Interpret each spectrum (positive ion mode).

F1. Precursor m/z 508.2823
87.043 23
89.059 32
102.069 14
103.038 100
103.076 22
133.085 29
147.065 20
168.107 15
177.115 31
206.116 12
Low-mass fragments fit 103.076 C5H11O2+, 103.038 C4H7O3+, 89.059 C4H9O2+, 87.043 C4H7O2+. Observed at 3.5 min.

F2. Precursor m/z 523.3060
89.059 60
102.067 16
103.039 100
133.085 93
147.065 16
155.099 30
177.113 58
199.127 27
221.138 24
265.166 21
Low-mass fragments fit 103.039 C4H7O3+, 89.059 C4H9O2+. Observed at 3.5 min.

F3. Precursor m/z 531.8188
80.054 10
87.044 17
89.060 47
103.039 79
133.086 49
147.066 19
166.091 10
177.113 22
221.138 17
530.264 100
Low-mass fragments fit 103.039 C4H7O3+, 89.060 C4H9O2+, 87.044 C4H7O2+. Observed at 3.5 min.

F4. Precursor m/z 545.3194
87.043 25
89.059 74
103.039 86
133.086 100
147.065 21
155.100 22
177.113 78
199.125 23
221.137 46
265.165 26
Best ion formula, uncertain: C24H49O13+. A better scan would help confirm this. (p = 0.79). Observed at 3.5 min.
Peak formulas, by exact mass: 265.165 C12H25O6+; 221.137 C10H21O5+; 177.113 C8H17O4+; 147.065 C6H11O4+; 103.039 C4H7O3+; 89.059 C4H9O2+; 87.043 C4H7O2+

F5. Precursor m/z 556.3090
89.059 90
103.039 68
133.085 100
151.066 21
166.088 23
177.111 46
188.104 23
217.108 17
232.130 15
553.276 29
Low-mass fragments fit 103.039 C4H7O3+, 89.059 C4H9O2+. Observed at 3.5 min.

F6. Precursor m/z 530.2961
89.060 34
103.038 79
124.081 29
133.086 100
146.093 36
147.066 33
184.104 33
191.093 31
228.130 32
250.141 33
Low-mass fragments fit 103.038 C4H7O3+, 89.060 C4H9O2+. Observed at 3.5 min.

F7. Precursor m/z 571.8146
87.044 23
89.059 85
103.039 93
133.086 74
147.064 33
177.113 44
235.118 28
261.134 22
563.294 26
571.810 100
Low-mass fragments fit 103.039 C4H7O3+, 89.059 C4H9O2+, 87.044 C4H7O2+. Observed at 3.6 min.

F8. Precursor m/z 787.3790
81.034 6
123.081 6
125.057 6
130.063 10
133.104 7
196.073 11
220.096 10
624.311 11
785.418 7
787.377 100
Likely formula C40H50N8O9 ([M+H]+, ion C40H51N8O9+). A better scan would help confirm this. (p = 0.70). Observed at 3.6 min.
Peak formulas, by exact mass: 787.377 C40H51N8O9+ precursor; 624.311 C31H42N7O7+; 220.096 C12H14NO3+; 123.081 C8H11O+; 81.034 C5H5O+
Possible structures for C40H50N8O9 [M+H]+ (probability): Kasumigamide, NC(N)=NCCCC(NC(=O)CC(O)C(Cc1c[nH]c2ccccc12)NC(=O)CCNC(=O)C(O)Cc1ccccc1)C(=O)NC(C(=O)O)C(O)c1ccccc1 28%; not listed 72%

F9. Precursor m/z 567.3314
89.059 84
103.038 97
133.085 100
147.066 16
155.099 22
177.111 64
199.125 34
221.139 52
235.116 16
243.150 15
Low-mass fragments fit 103.038 C4H7O3+, 89.059 C4H9O2+. Observed at 3.6 min.

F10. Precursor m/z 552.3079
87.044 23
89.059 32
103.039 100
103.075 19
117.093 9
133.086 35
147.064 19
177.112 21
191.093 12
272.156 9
Low-mass fragments fit 103.039 C4H7O3+, 89.059 C4H9O2+, 87.044 C4H7O2+. Observed at 3.6 min.

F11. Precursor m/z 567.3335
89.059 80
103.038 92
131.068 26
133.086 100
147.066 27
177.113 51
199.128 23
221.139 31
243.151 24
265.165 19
Low-mass fragments fit 103.038 C4H7O3+, 89.059 C4H9O2+. Observed at 3.6 min.

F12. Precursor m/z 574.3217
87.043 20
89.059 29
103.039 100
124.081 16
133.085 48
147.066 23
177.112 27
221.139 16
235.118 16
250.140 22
Best ion formula, uncertain: C28H48NO11+. This spectrum alone may not be enough to confirm it. (p = 0.56). Observed at 3.6 min.
Peak formulas, by exact mass: 235.118 C10H19O6+; 221.139 C10H21O5+; 177.112 C8H17O4+; 103.039 C4H7O3+; 89.059 C4H9O2+; 87.043 C4H7O2+

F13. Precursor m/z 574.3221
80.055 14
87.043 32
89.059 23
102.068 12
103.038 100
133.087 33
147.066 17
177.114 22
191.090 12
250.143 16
Best ion formula, uncertain: C28H48NO11+. This spectrum alone may not be enough to confirm it. (p = 0.64). Observed at 3.6 min.
Peak formulas, by exact mass: 250.143 C14H20NO3+; 177.114 C11H15NO+•; 147.066 C6H11O4+; 103.038 C4H7O3+; 89.059 C4H9O2+

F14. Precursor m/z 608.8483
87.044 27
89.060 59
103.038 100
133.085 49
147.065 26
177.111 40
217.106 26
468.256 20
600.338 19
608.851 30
Low-mass fragments fit 103.038 C4H7O3+, 89.060 C4H9O2+, 87.044 C4H7O2+. Observed at 3.6 min.

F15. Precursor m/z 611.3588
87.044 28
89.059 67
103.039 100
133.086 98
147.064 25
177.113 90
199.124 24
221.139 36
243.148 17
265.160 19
Low-mass fragments fit 103.039 C4H7O3+, 89.059 C4H9O2+, 87.044 C4H7O2+. Observed at 3.6 min.

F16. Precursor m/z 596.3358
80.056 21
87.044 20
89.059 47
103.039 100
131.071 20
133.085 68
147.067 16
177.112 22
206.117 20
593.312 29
Low-mass fragments fit 131.071 C6H11O3+, 103.039 C4H7O3+, 89.059 C4H9O2+, 87.044 C4H7O2+. Observed at 3.6 min.

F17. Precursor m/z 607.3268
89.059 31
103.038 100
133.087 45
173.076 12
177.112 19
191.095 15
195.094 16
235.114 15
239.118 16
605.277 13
Low-mass fragments fit 103.038 C4H7O3+, 89.059 C4H9O2+. Observed at 3.6 min.

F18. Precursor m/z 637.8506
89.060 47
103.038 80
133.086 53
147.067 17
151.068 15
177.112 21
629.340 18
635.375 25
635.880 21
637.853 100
Low-mass fragments fit 103.038 C4H7O3+, 89.060 C4H9O2+. Observed at 3.7 min.

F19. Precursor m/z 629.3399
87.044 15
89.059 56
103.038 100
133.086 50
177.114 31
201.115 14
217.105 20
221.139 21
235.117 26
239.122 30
Likely formula C28H52O15 ([M+H]+, ion C28H53O15+). (p = 0.76). Observed at 3.7 min.
Peak formulas, by exact mass: 235.117 C10H19O6+; 221.139 C10H21O5+; 217.105 C10H17O5+; 103.038 C4H7O3+; 89.059 C4H9O2+; 87.044 C4H7O2+

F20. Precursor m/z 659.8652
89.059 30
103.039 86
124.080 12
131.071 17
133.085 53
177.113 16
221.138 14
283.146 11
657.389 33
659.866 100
Low-mass fragments fit 103.039 C4H7O3+, 89.059 C4H9O2+. Observed at 3.7 min.

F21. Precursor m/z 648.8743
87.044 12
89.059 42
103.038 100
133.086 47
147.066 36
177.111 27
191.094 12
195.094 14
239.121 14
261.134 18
Low-mass fragments fit 103.038 C4H7O3+, 89.059 C4H9O2+, 87.044 C4H7O2+. Observed at 3.7 min.

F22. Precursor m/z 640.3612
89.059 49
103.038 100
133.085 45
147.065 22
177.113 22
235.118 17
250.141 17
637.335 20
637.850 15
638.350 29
Low-mass fragments fit 103.038 C4H7O3+, 89.059 C4H9O2+. Observed at 3.7 min.

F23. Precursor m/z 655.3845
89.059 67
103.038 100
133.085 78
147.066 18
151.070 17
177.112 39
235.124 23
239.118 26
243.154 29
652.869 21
Low-mass fragments fit 103.038 C4H7O3+, 89.059 C4H9O2+. Observed at 3.7 min.

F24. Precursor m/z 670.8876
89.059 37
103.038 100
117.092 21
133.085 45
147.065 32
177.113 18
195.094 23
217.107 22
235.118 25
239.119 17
Low-mass fragments fit 117.092 C6H13O2+, 103.038 C4H7O3+, 89.059 C4H9O2+. Observed at 3.7 min.

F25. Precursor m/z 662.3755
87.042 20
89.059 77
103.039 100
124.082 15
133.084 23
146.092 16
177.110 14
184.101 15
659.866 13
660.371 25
Best ion formula, uncertain: C32H56NO13+. This spectrum alone may not be enough to confirm it. (p = 0.59). Observed at 3.7 min.
Peak formulas, by exact mass: 103.039 C4H7O3+; 89.059 C4H9O2+

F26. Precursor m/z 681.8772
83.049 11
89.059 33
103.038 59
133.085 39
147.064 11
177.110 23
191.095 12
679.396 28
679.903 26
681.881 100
Low-mass fragments fit 103.038 C4H7O3+, 89.059 C4H9O2+, 83.049 C5H7O+. Observed at 3.7 min.

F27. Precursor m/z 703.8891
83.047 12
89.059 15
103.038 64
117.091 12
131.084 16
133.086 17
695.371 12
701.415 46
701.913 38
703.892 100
Low-mass fragments fit 103.038 C4H7O3+, 89.059 C4H9O2+. Observed at 3.7 min.

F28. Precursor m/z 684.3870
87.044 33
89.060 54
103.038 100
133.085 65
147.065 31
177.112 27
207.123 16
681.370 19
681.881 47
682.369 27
Low-mass fragments fit 103.038 C4H7O3+, 89.060 C4H9O2+, 87.044 C4H7O2+. Observed at 3.7 min.

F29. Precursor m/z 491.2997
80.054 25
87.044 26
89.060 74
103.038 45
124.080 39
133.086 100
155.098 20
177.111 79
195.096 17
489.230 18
Best ion formula, uncertain: C28H43O7+. A better scan would help confirm this. (p = 0.76). Observed at 3.8 min.
Peak formulas, by exact mass: 87.044 C4H7O2+

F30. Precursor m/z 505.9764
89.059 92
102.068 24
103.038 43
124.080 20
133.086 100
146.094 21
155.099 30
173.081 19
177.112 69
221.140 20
Low-mass fragments fit 103.038 C4H7O3+, 89.059 C4H9O2+. Observed at 3.8 min.

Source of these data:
Organism or sample type: Homo sapiens
Mass spectrometer: maXis
Study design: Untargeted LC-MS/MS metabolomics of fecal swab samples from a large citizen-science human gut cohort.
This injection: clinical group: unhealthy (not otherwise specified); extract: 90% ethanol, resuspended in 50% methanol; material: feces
Title: AmericanGut3K dataset
